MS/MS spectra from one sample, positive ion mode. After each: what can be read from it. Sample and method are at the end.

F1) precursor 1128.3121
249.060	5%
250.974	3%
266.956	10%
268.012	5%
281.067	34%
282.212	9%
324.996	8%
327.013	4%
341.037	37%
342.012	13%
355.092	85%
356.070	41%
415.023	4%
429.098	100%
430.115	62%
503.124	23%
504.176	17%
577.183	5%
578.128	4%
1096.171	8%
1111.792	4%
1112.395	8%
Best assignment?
Likely siloxane background ion. A better scan would help confirm this. (p = 0.93). RT 68.4 min.

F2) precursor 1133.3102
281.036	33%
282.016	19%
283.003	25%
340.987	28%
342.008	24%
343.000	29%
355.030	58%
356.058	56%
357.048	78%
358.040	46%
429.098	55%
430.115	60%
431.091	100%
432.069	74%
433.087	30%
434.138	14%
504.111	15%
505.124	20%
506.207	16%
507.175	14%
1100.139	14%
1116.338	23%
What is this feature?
Likely siloxane background ion. A better scan would help confirm this. (p = 0.93). RT 68.5 min.

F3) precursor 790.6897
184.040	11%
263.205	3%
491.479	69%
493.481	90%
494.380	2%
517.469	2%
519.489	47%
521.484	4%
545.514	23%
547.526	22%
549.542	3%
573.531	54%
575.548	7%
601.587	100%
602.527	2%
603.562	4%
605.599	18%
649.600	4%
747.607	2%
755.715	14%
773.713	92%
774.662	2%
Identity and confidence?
Ion formula C49H92NO6+; adduct and structure open. A better scan would help confirm this. RT 67.2 min.

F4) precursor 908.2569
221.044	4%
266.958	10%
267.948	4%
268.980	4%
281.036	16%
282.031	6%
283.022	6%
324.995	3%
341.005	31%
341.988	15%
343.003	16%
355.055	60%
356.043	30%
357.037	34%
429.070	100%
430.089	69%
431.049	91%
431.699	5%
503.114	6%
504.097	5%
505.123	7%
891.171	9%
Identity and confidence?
Likely siloxane background ion. A better scan would help confirm this. (p = 0.93). RT 65.7 min.

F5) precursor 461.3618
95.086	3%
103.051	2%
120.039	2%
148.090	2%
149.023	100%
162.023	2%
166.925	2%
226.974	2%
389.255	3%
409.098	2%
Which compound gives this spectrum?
Best ion formula, uncertain: C29H49O4+. Likely class: Benzene and substituted derivatives. (p = 0.88). RT 65.5 min.
Assigned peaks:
- m/z 149.023 C8H5O3+
Chance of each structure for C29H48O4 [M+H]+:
- 1-O-decyl 2-O-undecyl benzene-1,2-dicarboxylate, CCCCCCCCCCCOC(=O)c1ccccc1C(=O)OCCCCCCCCCC 0.22
- 1-O-decyl 2-O-(9-methyldecyl) benzene-1,2-dicarboxylate, CCCCCCCCCCOC(=O)c1ccccc1C(=O)OCCCCCCCCC(C)C 0.10
- 2-O-(8-methylnonyl) 1-O-undecyl benzene-1,2-dicarboxylate, CCCCCCCCCCCOC(=O)c1ccccc1C(=O)OCCCCCCCC(C)C 0.07
- CCCCCCCCCCCCCCOC(=O)c1ccccc1C(=O)OC(C)CCC(C)C 0.04
- CC(C)CCCCCCCCCCOC(=O)c1ccccc1C(=O)OCCCCCC(C)C 0.04
- other 0.53

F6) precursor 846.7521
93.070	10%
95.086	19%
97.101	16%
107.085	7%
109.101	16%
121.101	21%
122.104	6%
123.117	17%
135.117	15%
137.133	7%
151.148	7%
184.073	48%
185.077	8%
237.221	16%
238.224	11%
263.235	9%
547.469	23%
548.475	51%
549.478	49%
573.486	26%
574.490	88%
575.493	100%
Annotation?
Fragments with one fitting formula: 151.148 C11H19+, 137.133 C10H17+, 135.117 C10H15+, 123.117 C9H15+, 121.101 C9H13+, 109.101 C8H13+, 107.085 C8H11+, 97.101 C7H13+, 95.086 C7H11+, 93.070 C7H9+. No formula scored well. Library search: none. RT 68.3 min.

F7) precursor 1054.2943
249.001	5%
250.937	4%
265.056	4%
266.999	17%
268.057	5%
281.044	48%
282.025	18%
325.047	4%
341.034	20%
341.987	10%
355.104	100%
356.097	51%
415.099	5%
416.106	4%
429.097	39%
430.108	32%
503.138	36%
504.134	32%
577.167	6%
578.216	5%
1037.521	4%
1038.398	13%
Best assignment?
Likely siloxane background ion. A better scan would help confirm this. (p = 0.93). RT 67.7 min.

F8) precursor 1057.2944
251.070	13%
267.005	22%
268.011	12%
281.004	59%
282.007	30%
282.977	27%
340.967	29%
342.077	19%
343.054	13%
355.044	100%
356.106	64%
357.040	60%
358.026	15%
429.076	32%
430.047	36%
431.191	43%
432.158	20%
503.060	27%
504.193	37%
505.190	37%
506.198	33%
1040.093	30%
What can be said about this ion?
Likely siloxane background ion. A better scan would help confirm this. (p = 0.93). RT 67.7 min.

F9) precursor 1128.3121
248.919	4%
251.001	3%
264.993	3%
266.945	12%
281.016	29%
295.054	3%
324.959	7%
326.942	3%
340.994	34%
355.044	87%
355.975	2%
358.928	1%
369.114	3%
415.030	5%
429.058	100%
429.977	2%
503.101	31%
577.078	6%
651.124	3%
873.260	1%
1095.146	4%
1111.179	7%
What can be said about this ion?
Likely siloxane background ion. A better scan would help confirm this. (p = 0.93). RT 68.4 min.

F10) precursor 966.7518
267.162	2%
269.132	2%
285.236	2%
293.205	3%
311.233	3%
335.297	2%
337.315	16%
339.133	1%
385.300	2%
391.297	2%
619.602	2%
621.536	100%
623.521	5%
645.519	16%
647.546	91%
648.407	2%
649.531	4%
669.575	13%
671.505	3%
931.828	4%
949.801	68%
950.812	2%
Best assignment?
Best ion formula, uncertain: C63H100NO6+. RT 67.2 min.

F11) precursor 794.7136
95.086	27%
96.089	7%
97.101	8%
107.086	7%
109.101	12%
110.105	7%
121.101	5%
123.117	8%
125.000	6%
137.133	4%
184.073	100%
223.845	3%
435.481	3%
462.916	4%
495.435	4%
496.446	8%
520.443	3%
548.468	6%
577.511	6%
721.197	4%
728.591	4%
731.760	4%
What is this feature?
Fragments with one fitting formula: 123.117 C9H15+, 109.101 C8H13+, 107.086 C8H11+, 97.101 C7H13+, 95.086 C7H11+. No formula scored well. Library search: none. RT 68.4 min.

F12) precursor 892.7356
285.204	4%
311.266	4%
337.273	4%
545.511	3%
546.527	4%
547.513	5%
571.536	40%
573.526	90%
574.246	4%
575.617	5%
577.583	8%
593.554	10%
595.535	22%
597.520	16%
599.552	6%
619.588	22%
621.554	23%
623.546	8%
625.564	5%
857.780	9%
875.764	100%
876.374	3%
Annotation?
Best ion formula, uncertain: C57H98NO6+. RT 67.6 min.

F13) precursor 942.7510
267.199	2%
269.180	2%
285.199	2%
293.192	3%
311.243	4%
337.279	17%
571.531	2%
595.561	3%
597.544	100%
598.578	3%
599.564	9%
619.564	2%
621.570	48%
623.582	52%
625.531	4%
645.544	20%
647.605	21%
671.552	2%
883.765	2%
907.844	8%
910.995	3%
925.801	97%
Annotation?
Ion formula C61H100NO6+; adduct and structure open. Likely class: Glycerolipids. A better scan would help confirm this. (p = 0.98). RT 67.5 min.
Assigned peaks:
- m/z 597.544 C37H73O5+
- m/z 645.544 C41H73O5+

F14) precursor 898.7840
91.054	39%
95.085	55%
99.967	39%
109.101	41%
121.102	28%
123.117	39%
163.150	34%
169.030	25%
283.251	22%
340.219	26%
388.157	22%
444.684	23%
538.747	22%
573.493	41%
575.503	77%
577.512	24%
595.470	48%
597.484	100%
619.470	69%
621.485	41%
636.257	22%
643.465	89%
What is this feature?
Ion formula C57H104NO6+; adduct and structure open. RT 68.6 min.

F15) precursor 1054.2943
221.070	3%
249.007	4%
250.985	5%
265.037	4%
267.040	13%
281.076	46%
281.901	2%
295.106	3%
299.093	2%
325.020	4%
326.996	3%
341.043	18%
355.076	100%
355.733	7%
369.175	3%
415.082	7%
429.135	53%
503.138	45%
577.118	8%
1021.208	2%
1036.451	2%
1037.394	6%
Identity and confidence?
Likely siloxane background ion. A better scan would help confirm this. (p = 0.93). RT 67.7 min.

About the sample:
Organism: Mus musculus
Instrument: LTQ Orbitrap Velos Pro
Time: 7 days
Method: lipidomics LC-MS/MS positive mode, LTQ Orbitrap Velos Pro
Material: lung
Project: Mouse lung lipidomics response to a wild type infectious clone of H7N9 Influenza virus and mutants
